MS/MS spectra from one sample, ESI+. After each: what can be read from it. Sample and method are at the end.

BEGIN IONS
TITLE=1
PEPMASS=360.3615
91.0534 458 C7H7+
121.0628 32
137.1058 55
154.9455 72
163.1438 37
192.1888 109
217.9941 72
268.2940 112
358.2437 35
360.3604 999 C25H46N+ (precursor)
END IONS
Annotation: Tentatively Cetalkonium, CCCCCCCCCCCCCCCC[N+](C)(C)Cc1ccccc1 or a related isomer (C25H46N, [M]+). Class: Benzene and substituted derivatives. RT 373 s.
Structure candidates for C25H46N [M]+, most likely first: Cetalkonium, CCCCCCCCCCCCCCCC[N+](C)(C)Cc1ccccc1 0.62; benzyl-(2-ethyltetradecyl)-dimethylazanium, CCCCCCCCCCCCC(CC)C[N+](C)(C)Cc1ccccc1 0.03; benzyl-dimethyl-(2-methylpentadecyl)azanium, CCCCCCCCCCCCCC(C)C[N+](C)(C)Cc1ccccc1 0.03; benzyl(trihexyl)azanium, CCCCCC[N+](CCCCCC)(CCCCCC)Cc1ccccc1 0.03; benzyl-ethyl-methyl-pentadecylazanium, CCCCCCCCCCCCCCC[N+](C)(CC)Cc1ccccc1 0.03; not listed 0.26

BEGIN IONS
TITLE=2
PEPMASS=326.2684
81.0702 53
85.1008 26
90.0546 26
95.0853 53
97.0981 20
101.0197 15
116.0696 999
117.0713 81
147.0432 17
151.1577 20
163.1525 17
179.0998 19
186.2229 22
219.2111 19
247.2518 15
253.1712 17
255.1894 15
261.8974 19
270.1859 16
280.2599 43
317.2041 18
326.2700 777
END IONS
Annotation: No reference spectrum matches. Formula candidates: C19H36NO3+ 0.88. The first would be C19H35NO3 as [M+H]+. Assuming C19H36NO3+: fragments: 116.0696 C5H10NO2+, 95.0853 C7H11+, 81.0702 C6H9+. RT 336 s.

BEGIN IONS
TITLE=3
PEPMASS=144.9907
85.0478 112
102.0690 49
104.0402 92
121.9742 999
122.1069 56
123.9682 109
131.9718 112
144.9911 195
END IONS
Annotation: Likely inorganic or metal-containing ion. RT 527 s.

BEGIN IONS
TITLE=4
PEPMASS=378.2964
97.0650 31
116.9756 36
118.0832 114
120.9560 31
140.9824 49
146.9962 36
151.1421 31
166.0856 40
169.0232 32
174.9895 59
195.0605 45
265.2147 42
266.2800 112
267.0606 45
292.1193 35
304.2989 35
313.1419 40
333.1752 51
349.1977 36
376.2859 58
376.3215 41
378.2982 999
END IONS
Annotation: The ion is C21H41NNaO3+. Another ion of the same compound would help confirm this. RT 382 s.

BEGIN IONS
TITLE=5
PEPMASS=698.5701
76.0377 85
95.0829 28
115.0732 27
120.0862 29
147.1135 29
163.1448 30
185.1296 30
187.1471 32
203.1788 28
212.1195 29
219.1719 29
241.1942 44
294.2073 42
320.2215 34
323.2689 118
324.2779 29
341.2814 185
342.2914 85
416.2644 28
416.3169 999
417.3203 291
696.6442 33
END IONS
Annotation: The ion is C44H76NO5+. This scan alone may not settle the call. RT 454 s.

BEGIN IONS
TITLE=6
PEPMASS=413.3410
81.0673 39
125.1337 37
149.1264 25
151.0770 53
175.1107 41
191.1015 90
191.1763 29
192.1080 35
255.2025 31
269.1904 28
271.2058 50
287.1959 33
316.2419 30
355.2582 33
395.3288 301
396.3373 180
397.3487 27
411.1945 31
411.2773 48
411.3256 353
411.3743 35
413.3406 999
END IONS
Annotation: Best ion formula, uncertain: C28H45O2+. RT 434 s.

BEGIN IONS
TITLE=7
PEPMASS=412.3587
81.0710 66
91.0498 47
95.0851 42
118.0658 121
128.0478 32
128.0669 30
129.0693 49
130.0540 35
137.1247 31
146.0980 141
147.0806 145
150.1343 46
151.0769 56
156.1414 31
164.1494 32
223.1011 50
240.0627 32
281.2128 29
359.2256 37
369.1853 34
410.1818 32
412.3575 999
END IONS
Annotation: Best ion formula, uncertain: C28H46NO+. This scan alone may not settle the call. RT 517 s.

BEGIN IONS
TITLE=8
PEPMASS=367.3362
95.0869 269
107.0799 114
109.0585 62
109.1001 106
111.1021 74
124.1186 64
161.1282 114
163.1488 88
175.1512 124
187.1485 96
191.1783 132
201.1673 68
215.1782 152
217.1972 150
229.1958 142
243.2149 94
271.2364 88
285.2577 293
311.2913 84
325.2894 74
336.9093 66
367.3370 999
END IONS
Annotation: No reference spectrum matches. No formula scored well. Losses from the precursor: C3H6 to 325.2894. Small ions: 109.1001 C8H13+, 107.0799 C3H11N2O2+. RT 517 s.

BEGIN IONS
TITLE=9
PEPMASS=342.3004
76.0378 237 C2H6NO2+
86.0951 173 C5H12N+
95.0843 193 C7H11+
109.1032 134
118.0846 999 C5H12NO2+
132.1009 453 C6H14NO2+
191.1077 75
241.2803 66
265.2543 182
266.2602 98
281.2111 71
282.2722 64
285.1179 64
296.2943 203 C19H38NO+
318.1462 61
324.2898 93 C20H38NO2+
327.1692 59
333.1772 61
334.6823 71
340.1459 109
340.2849 325
342.2972 997 C20H40NO3+ (precursor)
END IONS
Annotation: C20H40NO3+; most likely C20H39NO3 as [M+H]+. No structure assigned. Class: Carboxylic acids and derivatives. RT 367 s.
Structure candidates for C20H39NO3 [M+H]+, most likely first: 2-(pentadecanoylamino)pentanoic acid, CCCCCCCCCCCCCCC(=O)NC(CCC)C(=O)O 0.22; 2-(tetradecanoylamino)hexanoic acid, CCCCCCCCCCCCCC(=O)NC(CCCC)C(=O)O 0.10; not listed 0.68

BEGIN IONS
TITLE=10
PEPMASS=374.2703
81.0692 307 C6H9+
89.0668 153
91.0647 104
95.0808 109
97.0997 119 C7H13+
120.0778 890
121.0313 129 C4H9O2S+
121.0633 999 C8H9O+
131.0454 124
133.0311 218 C5H9O2S+
138.0905 311 C8H12NO+
139.0958 114
150.0573 465 C5H12NO2S+
151.0757 143
155.0100 124
166.0868 860
193.1639 139
198.0927 134 C10H16NOS+
247.2415 129 C18H31+
263.2356 218 C18H31O+
264.2460 139
326.2691 109
END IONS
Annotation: C20H40NO3S+; most likely C20H39NO3S as [M+H]+. No structure assigned. Class: Carboxylic acids and derivatives. This scan alone may not settle the call. RT 361 s.

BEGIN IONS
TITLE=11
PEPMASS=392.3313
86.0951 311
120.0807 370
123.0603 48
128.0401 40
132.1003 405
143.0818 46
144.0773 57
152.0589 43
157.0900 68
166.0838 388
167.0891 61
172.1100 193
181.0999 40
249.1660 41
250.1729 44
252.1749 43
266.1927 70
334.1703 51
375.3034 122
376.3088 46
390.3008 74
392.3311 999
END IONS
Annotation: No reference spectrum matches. No formula scored well. Losses from the precursor: NH3 to 375.3034. Small ions: 120.0807 C8H10N+, 86.0951 C5H12N+. Possible markers: 120.0807 (phenylalanine immonium), 86.0951 (leucine or isoleucine immonium). RT 389 s.

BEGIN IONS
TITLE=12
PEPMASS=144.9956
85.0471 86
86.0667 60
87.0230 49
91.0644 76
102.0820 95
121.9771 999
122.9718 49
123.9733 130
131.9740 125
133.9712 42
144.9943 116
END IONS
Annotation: Likely inorganic or metal-containing ion. RT 529 s.

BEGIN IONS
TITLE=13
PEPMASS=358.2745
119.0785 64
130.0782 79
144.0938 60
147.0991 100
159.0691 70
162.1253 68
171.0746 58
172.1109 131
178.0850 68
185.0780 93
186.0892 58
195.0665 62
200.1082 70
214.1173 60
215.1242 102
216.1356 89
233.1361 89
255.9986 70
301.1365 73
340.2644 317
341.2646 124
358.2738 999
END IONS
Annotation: Best ion formula, uncertain: C23H36NO2+. This scan alone may not settle the call. RT 357 s.

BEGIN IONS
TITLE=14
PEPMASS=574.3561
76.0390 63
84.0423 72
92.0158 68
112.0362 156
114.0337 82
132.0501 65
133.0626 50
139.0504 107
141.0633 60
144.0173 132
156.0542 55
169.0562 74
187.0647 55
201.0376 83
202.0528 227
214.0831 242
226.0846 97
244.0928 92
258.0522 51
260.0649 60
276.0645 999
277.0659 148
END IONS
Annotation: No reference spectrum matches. No formula scored well. Small ions: 156.0542 C9H6N3+, 76.0390 C2H6NO2+. RT 354 s.

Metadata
Organism or sample type: Homo sapiens
Instrument: maXis
Extract: methanol-water (1:1)
Material: feces
Method: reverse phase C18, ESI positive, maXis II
Clinical group: healthy
Project: twin study
